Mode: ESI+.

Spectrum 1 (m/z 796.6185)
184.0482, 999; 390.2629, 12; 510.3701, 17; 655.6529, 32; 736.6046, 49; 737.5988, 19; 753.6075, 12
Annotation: Ion formula probably C46H87NO7P+. This scan alone may not settle the call. RT 21.7 min.

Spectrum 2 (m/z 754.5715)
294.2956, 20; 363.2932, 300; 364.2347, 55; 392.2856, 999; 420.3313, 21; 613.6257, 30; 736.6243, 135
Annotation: Ion formula C43H81NO7P+; adduct and structure open. This scan alone may not settle the call. RT 22.4 min.

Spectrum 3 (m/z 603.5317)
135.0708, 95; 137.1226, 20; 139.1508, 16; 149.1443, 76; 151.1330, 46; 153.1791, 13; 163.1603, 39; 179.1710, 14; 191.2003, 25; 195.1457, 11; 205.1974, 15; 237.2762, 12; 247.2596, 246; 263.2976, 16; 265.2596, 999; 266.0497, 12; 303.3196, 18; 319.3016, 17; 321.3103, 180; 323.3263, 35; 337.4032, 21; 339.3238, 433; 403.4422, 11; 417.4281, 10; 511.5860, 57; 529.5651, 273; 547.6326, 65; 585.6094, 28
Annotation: Ion formula probably C39H71O4+. Much of the strong signal is not assigned to this ion. RT 23.2 min.

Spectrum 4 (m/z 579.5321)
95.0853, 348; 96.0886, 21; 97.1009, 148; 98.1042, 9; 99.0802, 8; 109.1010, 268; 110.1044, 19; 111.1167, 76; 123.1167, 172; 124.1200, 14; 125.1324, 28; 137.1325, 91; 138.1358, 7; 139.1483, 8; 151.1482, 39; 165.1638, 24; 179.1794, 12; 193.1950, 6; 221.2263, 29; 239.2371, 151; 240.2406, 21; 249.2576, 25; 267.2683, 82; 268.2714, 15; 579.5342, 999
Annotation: Main product ions: 239.2371 C16H31O+, 123.1167 C9H15+, 109.1010 C8H13+, 95.0853 C7H11+. Ion formula probably C37H71O4+. RT 24.0 min.

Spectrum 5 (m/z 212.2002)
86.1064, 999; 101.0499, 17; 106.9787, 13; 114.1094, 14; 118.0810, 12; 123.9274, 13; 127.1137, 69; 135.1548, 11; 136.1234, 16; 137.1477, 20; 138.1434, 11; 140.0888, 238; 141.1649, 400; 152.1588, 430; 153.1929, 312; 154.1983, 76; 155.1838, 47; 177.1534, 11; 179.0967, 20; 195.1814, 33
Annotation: Ion formula probably C13H26NO+. This scan alone may not settle the call. Much of the strong signal is not assigned to this ion. RT 25.1 min.

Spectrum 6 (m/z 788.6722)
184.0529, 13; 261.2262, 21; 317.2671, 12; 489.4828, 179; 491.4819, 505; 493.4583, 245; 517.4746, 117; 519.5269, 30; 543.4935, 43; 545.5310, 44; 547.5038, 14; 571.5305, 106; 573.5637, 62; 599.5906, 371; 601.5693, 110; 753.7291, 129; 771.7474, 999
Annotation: Ion formula probably C49H90NO6+. RT 25.4 min.

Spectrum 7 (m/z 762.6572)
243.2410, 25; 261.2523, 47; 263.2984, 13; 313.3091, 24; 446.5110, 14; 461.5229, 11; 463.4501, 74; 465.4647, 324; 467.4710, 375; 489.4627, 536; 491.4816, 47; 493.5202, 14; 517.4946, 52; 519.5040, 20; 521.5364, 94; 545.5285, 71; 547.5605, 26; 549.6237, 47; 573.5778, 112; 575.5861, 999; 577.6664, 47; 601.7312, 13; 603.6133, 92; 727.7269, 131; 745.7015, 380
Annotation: Ion formula C47H88NO6+; adduct and structure open. This scan alone may not settle the call. RT 25.5 min.

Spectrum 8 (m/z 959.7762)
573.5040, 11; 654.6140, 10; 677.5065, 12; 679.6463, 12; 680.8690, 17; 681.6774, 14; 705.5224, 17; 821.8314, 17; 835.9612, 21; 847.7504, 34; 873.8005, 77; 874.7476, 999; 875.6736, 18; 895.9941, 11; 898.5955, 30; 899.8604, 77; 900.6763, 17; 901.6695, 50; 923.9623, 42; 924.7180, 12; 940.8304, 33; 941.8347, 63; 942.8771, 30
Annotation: Ion formula probably C61H103N2O6+. This ion alone may not settle the call. (p = 0.79). RT 26.1 min.

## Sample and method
Organism: Homo sapiens
MS platform: LTQ Velos ETD
This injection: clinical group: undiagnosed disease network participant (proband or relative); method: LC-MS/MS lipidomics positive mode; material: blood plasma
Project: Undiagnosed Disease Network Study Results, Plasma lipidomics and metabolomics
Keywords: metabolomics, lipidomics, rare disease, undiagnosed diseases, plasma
